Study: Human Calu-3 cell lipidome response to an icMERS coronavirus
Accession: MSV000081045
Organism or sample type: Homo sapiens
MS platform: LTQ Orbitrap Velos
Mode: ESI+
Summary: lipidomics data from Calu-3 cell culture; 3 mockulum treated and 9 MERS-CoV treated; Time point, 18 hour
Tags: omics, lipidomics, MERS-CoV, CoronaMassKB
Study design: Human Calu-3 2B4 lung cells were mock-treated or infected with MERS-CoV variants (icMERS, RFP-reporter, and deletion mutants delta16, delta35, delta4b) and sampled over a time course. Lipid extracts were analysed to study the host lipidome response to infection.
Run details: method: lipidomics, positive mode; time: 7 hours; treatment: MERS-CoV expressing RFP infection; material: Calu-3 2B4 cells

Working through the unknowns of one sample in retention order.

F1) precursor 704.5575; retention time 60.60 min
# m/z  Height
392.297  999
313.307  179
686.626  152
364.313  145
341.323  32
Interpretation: Ion formula C39H79NO7P+; adduct and structure open. A better scan would help confirm this. Much of the strong signal is not assigned to this ion.

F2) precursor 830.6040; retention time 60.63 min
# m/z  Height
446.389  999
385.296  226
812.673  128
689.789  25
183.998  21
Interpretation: Best ion formula, uncertain: C49H85NO7P+.

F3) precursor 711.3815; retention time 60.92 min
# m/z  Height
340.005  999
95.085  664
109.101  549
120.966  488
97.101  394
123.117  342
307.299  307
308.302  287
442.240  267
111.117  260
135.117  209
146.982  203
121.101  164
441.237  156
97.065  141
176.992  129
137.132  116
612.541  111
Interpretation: Low-mass fragments fit 137.132 C10H17+, 135.117 C10H15+, 123.117 C9H15+, 121.101 C9H13+, 111.117 C8H15+, 109.101 C8H13+, 97.101 C7H13+, 97.065 C6H9O+, 95.085 C7H11+.

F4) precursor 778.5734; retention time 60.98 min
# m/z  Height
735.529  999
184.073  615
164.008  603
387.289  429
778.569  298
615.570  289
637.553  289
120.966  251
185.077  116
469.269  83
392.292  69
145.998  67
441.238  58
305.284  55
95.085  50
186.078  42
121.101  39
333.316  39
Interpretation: Best ion formula, uncertain: C43H82NNaO7P+. Likely class: Glycerophospholipids.
Annotated peaks: 95.085: C7H11+; 145.998: C2H6NNaO3P+; 164.008: C2H8NNaO4P+; 305.284: C21H37O+; 387.289: C25H39O3+; 441.238: C21H39NaO6P+; 469.269: C23H43NaO6P+; 637.553: C41H74NaO3+ loss of C2H8NO4P; 735.529: C41H77NaO7P+ loss of C2H5N; 778.569: C43H82NNaO7P+ precursor

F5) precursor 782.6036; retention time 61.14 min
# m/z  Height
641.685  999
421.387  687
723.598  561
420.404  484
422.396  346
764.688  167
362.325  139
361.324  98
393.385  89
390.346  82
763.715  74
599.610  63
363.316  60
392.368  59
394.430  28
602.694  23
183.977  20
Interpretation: Best ion formula, uncertain: C45H85NO7P+. A better scan would help confirm this.

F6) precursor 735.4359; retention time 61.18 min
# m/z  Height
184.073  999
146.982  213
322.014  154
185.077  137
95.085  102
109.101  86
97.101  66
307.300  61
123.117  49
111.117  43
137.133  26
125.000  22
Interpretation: Low-mass fragments fit 109.101 C8H13+, 97.101 C7H13+, 95.085 C7H11+.

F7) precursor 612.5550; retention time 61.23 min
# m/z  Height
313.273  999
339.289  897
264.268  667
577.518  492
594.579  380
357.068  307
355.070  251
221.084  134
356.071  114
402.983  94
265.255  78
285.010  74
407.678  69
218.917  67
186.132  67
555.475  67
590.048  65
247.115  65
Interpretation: Best ion formula, uncertain: C37H74NO5+. Likely class: Glycerolipids. A better scan would help confirm this.
Annotated peaks: 264.268: C18H34N+; 313.273: C19H37O3+; 339.289: C21H39O3+; 577.518: C37H69O4+ loss of H2O + NH3

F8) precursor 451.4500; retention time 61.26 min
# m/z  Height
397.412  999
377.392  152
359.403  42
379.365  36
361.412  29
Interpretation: Best ion formula, uncertain: C30H59O2+. Another ion of the same compound would help confirm this.

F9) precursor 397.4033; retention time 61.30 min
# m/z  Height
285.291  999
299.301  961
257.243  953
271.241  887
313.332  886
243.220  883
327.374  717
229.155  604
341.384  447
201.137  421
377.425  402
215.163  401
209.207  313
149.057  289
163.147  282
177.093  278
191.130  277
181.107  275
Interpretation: Best ion formula, uncertain: C26H53O2+. A better scan would help confirm this. Much of the strong signal is not assigned to this ion.

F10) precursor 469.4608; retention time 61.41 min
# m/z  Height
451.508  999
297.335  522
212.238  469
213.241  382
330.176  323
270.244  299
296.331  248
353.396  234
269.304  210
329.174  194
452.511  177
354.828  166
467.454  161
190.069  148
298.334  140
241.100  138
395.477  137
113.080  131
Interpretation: Best ion formula, uncertain: C30H61O3+. A better scan would help confirm this.

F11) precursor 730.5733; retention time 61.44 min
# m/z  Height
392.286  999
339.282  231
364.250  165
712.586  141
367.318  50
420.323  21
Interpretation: Ion formula C41H81NO7P+; adduct and structure open. A better scan would help confirm this.

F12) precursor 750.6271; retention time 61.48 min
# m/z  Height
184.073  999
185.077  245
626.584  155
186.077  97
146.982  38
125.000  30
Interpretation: Best ion formula, uncertain: C42H87NO7P+. The selected precursor is its M+2 isotope peak.

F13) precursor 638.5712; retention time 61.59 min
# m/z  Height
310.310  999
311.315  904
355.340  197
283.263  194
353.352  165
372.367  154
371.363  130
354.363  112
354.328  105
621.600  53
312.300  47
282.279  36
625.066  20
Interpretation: Best ion formula, uncertain: C39H76NO5+.

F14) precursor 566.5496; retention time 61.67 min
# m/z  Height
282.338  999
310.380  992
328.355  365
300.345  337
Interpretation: Best ion formula, uncertain: C36H72NO3+. Much of the strong signal is not assigned to this ion.

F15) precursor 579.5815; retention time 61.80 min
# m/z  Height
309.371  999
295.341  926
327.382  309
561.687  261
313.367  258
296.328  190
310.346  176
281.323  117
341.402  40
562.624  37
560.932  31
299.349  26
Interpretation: Ion formula C37H75N2O2+; adduct and structure open. A better scan would help confirm this. Much of the strong signal is not assigned to this ion.

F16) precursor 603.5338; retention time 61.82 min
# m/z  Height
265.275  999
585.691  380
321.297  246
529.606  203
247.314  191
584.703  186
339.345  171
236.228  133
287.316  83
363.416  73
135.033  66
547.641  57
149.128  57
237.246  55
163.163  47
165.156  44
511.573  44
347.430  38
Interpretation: Best ion formula, uncertain: C39H71O4+.

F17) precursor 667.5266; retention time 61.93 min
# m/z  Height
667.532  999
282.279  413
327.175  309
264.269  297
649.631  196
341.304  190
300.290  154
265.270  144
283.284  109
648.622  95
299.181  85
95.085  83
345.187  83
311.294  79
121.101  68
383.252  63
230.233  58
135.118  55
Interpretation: Low-mass fragments fit 121.101 C9H13+.

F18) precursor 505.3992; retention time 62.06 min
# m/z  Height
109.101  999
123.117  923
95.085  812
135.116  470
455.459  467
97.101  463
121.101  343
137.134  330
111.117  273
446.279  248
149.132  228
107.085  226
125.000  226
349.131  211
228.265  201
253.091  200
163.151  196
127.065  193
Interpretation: Best ion formula, uncertain: C30H53N2O4+. A better scan would help confirm this.
Annotated peaks: 95.085: C7H11+; 97.101: C7H13+; 107.085: C8H11+; 109.101: C8H13+; 111.117: C8H15+; 121.101: C9H13+; 123.117: C9H15+; 135.116: C10H15+; 149.132: C11H17+

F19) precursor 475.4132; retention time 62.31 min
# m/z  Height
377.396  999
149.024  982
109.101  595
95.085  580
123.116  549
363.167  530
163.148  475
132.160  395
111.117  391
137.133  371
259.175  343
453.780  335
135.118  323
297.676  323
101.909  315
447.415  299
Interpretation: Best ion formula, uncertain: C31H55O3+.

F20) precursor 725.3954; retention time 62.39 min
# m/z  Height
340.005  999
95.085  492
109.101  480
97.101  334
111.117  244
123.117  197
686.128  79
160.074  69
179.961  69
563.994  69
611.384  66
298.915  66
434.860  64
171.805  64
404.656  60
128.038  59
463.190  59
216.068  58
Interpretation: Low-mass fragments fit 123.117 C9H15+, 111.117 C8H15+, 109.101 C8H13+, 97.101 C7H13+, 95.085 C7H11+.

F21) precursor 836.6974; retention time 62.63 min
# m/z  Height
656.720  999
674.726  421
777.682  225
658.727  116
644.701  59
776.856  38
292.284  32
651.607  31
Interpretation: A weak lead: HexCer 44:3;O2, C50H93NO8, [M+H]+. A better scan would help confirm this.
Annotated peaks: 777.682: C48H91NO6+•

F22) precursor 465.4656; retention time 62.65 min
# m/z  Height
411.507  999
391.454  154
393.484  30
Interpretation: Best ion formula, uncertain: C31H61O2+. Another ion of the same compound would help confirm this. Much of the strong signal is not assigned to this ion.

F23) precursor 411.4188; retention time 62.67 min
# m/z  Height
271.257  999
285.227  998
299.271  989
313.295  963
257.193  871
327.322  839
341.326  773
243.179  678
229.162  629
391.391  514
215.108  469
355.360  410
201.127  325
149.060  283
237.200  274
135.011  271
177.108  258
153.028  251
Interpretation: Best ion formula, uncertain: C27H55O2+. A better scan would help confirm this. Much of the strong signal is not assigned to this ion.

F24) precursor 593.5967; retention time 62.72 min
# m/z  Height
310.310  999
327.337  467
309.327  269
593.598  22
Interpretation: Likely CCCCCCCCCCCCCCCCCC(=O)NCCNC(=O)CCCCCCCCCCCCCCCCC or a close isomer (C38H76N2O2, [M+H]+). Likely class: Fatty Acyls.
Structure candidates for C38H76N2O2 [M+H]+, most likely first: 0.75 CCCCCCCCCCCCCCCCCC(=O)NCCNC(=O)CCCCCCCCCCCCCCCCC; 0.25 other
Annotated peaks: 309.327: C20H41N2+; 310.310: C20H40NO+; 327.337: C20H43N2O+; 593.598: C38H77N2O2+ precursor

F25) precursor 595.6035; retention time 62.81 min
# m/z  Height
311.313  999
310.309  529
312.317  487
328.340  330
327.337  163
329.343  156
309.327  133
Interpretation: Best ion formula, uncertain: C38H77N2O2+. The selected precursor is its M+2 isotope peak.
